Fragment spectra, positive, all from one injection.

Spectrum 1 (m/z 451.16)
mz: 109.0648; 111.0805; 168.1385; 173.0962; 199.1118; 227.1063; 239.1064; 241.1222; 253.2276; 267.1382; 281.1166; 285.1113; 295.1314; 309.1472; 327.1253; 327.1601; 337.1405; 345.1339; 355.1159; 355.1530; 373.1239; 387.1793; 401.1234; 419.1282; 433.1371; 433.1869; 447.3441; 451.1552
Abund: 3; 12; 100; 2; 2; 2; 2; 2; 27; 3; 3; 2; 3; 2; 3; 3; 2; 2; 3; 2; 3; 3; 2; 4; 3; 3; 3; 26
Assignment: Small ions: 168.1385 C10H18NO+, 111.0805 C7H11O+. No formula scored well. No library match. RT = 5.7 min

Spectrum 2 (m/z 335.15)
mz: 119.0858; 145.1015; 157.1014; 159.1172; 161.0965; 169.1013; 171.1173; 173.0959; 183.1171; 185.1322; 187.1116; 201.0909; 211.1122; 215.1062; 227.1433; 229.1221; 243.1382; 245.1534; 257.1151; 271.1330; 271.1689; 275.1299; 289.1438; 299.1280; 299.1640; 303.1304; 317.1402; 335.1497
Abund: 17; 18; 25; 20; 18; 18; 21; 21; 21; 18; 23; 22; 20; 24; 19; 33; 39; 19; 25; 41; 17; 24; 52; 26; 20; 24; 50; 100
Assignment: Small ions: 171.1173 C13H15+, 169.1013 C13H13+, 159.1172 C12H15+, 119.0858 C9H11+. No formula scored well. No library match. RT = 5.7 min

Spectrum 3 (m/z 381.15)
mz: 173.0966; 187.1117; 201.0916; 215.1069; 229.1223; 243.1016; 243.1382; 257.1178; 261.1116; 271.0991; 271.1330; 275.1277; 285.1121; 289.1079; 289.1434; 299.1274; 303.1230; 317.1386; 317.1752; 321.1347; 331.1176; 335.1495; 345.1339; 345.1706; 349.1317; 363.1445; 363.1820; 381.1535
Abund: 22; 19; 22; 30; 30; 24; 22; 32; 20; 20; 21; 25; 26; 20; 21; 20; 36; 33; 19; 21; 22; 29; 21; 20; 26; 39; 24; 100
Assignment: Likely calcium adduct ion: CaC14H31NO6S+. Estimated probability 0.60. RT = 5.8 min

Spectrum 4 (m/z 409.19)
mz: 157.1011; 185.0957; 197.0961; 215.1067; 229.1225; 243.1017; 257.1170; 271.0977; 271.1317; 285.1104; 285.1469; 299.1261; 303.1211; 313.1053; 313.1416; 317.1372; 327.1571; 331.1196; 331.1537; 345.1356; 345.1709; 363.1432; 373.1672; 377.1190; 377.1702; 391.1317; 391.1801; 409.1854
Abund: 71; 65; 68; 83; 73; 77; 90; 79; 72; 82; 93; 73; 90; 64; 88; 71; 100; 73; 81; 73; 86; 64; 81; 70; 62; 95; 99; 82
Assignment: Likely calcium adduct ion: CaC17H36NO5Cl+. A better scan would help confirm this. Estimated probability 0.79. RT = 5.8 min

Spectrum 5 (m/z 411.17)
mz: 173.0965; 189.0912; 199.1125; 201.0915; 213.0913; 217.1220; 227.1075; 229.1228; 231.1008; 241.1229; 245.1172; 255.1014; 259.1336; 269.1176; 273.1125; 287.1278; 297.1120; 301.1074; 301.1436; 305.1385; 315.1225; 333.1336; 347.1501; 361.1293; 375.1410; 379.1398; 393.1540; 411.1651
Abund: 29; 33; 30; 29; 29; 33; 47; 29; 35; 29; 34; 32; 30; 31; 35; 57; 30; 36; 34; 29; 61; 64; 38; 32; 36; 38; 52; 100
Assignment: Likely calcium adduct ion: CaC16H34NO6Cl+. Estimated probability 0.74. RT = 5.8 min

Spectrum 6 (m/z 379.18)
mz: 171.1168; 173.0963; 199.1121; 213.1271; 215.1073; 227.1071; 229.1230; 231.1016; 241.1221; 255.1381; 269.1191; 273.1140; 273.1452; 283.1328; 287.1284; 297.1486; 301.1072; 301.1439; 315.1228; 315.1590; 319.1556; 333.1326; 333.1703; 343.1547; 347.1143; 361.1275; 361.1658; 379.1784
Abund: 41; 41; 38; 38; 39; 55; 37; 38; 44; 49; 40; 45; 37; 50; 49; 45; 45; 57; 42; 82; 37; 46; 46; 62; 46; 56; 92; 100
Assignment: Likely calcium adduct ion: CaC16H34NO4Cl+. Estimated probability 0.53. RT = 5.8 min

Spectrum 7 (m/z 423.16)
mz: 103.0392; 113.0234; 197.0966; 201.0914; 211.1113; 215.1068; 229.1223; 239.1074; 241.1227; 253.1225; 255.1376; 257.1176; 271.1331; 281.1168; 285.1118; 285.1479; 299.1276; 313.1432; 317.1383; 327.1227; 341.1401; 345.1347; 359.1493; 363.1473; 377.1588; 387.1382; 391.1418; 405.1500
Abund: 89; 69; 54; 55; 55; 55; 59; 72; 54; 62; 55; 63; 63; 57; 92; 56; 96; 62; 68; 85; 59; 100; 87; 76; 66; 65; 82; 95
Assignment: Likely calcium adduct ion: CaC16H33NO7S+. Estimated probability 0.82. RT = 5.8 min

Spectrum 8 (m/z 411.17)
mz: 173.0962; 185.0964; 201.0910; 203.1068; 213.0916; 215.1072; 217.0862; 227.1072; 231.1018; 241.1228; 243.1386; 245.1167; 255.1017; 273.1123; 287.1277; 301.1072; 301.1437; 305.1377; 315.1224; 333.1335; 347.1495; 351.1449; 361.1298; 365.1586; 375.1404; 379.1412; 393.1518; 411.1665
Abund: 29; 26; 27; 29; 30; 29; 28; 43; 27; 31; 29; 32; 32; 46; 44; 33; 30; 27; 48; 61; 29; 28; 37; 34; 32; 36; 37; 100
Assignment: Likely calcium adduct ion: CaC16H34NO6Cl+. Estimated probability 0.74. RT = 5.9 min

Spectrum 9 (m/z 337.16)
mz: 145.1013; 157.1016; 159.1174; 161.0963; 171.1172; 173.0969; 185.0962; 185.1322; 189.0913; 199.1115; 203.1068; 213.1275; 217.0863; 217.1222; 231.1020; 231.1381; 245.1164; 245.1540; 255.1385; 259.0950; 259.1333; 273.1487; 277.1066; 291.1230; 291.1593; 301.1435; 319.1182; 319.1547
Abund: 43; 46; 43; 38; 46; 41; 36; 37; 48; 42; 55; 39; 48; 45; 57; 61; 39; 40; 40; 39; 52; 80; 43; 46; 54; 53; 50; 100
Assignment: Likely calcium adduct ion: CaC13H31NO4S+. Estimated probability 0.67. RT = 5.9 min

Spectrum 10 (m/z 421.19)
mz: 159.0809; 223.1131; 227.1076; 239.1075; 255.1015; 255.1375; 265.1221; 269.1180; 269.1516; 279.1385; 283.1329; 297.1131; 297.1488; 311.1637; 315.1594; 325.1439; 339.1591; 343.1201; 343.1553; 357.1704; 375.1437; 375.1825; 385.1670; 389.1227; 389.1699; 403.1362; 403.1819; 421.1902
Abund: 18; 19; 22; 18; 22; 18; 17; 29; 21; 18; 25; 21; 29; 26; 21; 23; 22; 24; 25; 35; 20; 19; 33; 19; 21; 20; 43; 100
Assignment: Likely calcium adduct ion: CaC18H36NO5Cl+. Estimated probability 0.55. RT = 5.9 min

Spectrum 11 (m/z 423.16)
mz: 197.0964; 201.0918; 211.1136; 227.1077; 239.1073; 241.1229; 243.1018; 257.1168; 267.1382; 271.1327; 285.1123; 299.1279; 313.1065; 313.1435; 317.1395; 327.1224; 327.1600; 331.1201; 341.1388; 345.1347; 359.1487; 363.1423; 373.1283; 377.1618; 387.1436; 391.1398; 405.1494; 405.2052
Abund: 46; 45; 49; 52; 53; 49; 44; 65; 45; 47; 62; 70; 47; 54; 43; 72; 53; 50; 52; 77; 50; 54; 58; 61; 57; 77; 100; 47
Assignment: Likely calcium adduct ion: CaC16H33NO7S+. Estimated probability 0.82. RT = 6.0 min

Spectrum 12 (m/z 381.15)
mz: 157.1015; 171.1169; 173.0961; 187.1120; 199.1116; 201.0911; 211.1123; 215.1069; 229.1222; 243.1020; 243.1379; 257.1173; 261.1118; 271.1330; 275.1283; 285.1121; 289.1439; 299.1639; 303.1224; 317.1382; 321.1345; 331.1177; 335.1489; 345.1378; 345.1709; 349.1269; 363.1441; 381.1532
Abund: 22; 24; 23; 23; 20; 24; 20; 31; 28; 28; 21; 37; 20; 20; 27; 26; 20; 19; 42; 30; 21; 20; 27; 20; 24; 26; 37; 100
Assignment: Likely calcium adduct ion: CaC14H31NO6S+. Estimated probability 0.60. RT = 6.0 min

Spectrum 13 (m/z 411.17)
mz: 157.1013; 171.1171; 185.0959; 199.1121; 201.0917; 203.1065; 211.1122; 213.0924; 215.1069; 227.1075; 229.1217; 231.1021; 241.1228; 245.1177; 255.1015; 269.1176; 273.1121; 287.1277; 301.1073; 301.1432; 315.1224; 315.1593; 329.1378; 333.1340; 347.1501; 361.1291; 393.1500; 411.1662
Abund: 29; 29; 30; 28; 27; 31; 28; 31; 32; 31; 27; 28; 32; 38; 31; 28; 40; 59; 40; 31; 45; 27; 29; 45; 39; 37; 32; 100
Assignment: Likely calcium adduct ion: CaC16H34NO6Cl+. Estimated probability 0.74. RT = 6.0 min

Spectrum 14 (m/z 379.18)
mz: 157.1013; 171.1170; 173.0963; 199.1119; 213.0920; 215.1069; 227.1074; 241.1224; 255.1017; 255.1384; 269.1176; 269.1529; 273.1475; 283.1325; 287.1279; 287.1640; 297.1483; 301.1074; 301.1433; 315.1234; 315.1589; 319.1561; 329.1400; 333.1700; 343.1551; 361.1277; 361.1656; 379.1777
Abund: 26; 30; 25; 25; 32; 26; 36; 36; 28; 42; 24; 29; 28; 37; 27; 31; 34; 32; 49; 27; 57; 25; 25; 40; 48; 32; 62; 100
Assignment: Likely calcium adduct ion: CaC16H34NO4Cl+. Estimated probability 0.53. RT = 6.0 min

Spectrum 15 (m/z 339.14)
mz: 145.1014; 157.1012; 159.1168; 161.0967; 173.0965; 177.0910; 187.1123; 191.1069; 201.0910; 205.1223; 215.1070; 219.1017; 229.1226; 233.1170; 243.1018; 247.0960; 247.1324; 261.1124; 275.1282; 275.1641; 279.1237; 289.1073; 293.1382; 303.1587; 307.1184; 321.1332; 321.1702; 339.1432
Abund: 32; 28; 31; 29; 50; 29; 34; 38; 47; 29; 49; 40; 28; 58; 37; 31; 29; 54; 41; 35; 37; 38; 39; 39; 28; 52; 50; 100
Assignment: Likely calcium adduct ion: CaC17H28O2Cl+. Estimated probability 0.50. RT = 6.0 min

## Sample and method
Source given for the study: environmental samples
Instrument: Q Exactive
Preparation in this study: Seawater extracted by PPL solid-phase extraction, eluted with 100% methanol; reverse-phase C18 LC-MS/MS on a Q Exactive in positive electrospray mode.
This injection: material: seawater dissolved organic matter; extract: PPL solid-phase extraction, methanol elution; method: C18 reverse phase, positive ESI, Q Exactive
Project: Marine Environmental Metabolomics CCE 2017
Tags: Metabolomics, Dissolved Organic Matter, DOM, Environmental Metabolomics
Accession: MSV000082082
